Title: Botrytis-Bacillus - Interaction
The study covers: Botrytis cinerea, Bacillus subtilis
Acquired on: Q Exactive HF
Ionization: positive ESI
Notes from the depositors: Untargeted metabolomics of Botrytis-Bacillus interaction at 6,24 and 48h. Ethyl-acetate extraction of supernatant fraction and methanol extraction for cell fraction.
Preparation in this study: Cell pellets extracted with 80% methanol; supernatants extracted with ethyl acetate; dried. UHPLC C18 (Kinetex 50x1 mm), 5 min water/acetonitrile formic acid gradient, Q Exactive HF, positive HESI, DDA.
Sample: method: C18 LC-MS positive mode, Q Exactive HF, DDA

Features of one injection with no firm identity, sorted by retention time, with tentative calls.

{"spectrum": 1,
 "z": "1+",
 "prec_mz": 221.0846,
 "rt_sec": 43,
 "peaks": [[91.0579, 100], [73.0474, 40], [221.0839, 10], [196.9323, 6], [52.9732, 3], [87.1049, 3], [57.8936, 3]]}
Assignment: Reads as metal adduct ion. A better scan would help confirm this. Confidence 0.95.

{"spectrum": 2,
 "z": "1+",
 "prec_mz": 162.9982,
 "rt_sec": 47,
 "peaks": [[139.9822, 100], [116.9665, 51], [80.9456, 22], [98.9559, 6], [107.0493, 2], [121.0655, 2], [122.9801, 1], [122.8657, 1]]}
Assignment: Reads as inorganic or metal-containing ion. Confidence 0.80.

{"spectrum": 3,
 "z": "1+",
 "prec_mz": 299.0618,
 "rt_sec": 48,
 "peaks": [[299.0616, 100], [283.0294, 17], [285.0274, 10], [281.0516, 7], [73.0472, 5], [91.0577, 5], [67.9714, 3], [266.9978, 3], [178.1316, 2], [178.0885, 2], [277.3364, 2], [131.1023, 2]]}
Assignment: Reads as metal adduct ion. Confidence 0.52.
